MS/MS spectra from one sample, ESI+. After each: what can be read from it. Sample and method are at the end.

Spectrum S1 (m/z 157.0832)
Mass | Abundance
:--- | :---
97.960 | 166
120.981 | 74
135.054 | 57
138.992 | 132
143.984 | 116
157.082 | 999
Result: Ion formula probably C6H14NaO3+. This scan alone may not settle the call. RT 1.4 min.

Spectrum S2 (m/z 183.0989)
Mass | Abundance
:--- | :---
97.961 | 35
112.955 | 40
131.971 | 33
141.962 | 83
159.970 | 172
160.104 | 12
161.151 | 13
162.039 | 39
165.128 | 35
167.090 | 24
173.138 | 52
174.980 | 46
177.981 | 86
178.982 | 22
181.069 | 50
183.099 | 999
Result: Likely inorganic or metal-containing ion. This scan alone may not settle the call. Estimated probability 0.78. RT 1.4 min.

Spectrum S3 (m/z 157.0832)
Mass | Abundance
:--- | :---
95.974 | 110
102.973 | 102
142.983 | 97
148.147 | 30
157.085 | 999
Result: Ion formula probably C6H14NaO3+. This scan alone may not settle the call. RT 1.4 min.

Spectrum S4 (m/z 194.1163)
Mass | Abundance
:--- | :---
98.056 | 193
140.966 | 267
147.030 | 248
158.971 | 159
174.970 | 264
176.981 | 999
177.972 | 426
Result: Ion formula probably C11H16NO2+. This scan alone may not settle the call. Much of the strong signal is not assigned to this ion. RT 1.4 min.

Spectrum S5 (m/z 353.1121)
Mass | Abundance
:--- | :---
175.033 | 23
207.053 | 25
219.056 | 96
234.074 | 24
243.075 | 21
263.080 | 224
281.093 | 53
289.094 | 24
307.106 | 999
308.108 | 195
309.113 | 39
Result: Ion formula probably C19H17N2O5+. This scan alone may not settle the call. Estimated probability 0.72. RT 1.5 min.
Assigned peaks: 281.093 = C16H13N2O3+ loss of C3H4O2 | 307.106 = C18H15N2O3+ loss of CH2O2

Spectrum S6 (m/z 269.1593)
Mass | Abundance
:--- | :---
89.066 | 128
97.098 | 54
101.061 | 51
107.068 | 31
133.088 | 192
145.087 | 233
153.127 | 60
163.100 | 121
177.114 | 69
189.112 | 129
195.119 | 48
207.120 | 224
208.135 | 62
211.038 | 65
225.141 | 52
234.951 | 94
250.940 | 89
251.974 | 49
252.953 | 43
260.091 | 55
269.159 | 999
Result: The ion is C11H25O7+. This scan alone may not settle the call. RT 1.5 min.

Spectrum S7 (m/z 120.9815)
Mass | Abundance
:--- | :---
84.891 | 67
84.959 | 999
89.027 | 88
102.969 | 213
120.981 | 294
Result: Likely inorganic or metal-containing ion. Estimated probability 0.80. RT 1.5 min.

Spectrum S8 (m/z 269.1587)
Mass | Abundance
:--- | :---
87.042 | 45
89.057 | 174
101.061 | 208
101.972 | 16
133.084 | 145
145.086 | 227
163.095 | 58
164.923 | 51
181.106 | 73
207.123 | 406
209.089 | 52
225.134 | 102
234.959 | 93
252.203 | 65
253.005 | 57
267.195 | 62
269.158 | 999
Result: Ion C11H25O7+, likely [M+H]+ of C11H24O7; structure open. This scan alone may not settle the call. Estimated probability 0.84. RT 1.5 min.
Ranked candidates for C11H24O7 [M+H]+: 1,3-bis[2-(2-hydroxyethoxy)ethoxy]propan-2-ol, OCCOCCOCC(O)COCCOCCO (11%) | OCCOCCOCCOCC(O)COCCO (in silico) (6%) | not listed (83%)
Assigned peaks: 101.061 = C5H9O2+ | 133.084 = C6H13O3+ | 145.086 = C7H13O3+ | 181.106 = C7H17O5+ loss of C4H8O2 | 207.123 = C9H19O5+ loss of C2H6O2 | 225.134 = C9H21O6+ loss of C2H4O | 269.158 = C11H25O7+ precursor

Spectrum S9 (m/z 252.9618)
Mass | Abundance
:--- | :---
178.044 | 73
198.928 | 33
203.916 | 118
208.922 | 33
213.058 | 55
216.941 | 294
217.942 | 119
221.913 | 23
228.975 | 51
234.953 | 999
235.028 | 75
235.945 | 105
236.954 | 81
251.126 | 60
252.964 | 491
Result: Likely inorganic or metal-containing ion. Estimated probability 0.80. RT 1.6 min.

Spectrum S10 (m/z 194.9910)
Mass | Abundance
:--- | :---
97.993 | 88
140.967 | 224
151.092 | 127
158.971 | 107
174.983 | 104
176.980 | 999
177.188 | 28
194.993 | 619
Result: Ion formula probably C6H4NaO6+. Estimated probability 0.62. RT 1.6 min.
Ranked candidates for C6H4O6 [M+Na]+: Tetrahydroxyquinone, O=C1C(O)=C(O)C(=O)C(O)=C1O (12%) | 3,5-dihydroxy-4-oxo-4H-pyran-2-carboxylic acid, O=C(O)c1occ(O)c(=O)c1O (5%) | not listed (83%)

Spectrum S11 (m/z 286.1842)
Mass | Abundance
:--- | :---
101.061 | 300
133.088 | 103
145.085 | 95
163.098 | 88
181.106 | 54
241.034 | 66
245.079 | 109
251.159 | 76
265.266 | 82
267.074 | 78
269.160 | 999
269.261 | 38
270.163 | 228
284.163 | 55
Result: Ion C11H28NO7+, likely [M+NH4]+ of C11H24O7; structure open. This scan alone may not settle the call. Estimated probability 0.88. RT 1.6 min.
Ranked candidates for C11H24O7 [M+NH4]+: 2-[2-[2,3-bis(2-hydroxyethoxy)propoxy]ethoxy]ethanol, OCCOCCOCC(COCCO)OCCO (11%) | 1,3-bis[2-(2-hydroxyethoxy)ethoxy]propan-2-ol, OCCOCCOCC(O)COCCOCCO (11%) | OCCOCC(CO)(COCCO)COCCO (6%) | COCC(CO)(CO)COCC(CO)(CO)CO (5%) | not listed (67%)
Assigned peaks: 101.061 = C5H9O2+ | 145.085 = C7H13O3+ | 181.106 = C7H17O5+ | 269.160 = C11H25O7+ loss of NH3

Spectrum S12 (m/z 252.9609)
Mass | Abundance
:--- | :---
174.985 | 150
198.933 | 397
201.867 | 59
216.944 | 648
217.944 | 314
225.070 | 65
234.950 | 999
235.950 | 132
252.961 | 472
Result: Likely inorganic or metal-containing ion. Estimated probability 0.80. RT 1.6 min.

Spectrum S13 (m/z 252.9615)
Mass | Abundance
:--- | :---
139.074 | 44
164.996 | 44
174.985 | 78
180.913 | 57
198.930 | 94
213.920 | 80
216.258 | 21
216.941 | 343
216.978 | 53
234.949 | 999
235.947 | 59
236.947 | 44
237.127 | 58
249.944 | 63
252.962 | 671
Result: Likely inorganic or metal-containing ion. Estimated probability 0.80. RT 1.7 min.

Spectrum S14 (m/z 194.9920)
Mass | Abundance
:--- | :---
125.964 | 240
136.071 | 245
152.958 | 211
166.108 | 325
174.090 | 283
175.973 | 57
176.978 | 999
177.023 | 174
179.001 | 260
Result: The ion is C6H4NaO6+. This scan alone may not settle the call. RT 1.7 min.

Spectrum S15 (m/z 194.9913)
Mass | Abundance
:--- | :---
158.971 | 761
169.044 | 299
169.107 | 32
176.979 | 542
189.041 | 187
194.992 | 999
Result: The ion is C6H4NaO6+. This scan alone may not settle the call. RT 1.7 min.

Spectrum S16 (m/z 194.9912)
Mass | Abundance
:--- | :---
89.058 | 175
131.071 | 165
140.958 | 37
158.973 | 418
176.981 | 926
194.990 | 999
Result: Likely inorganic or metal-containing ion. Estimated probability 0.80. RT 1.8 min.

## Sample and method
Species: Homo sapiens
Mass spectrometer: maXis
Study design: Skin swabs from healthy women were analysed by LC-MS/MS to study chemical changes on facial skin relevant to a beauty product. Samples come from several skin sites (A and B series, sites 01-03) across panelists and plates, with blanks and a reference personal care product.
Clinical group: healthy
Extract: ethanol-water 1:1
Material: facial skin swab
Method: C18 reverse phase, ESI positive, maXis
Data set: Shiseido skin samples
Accession: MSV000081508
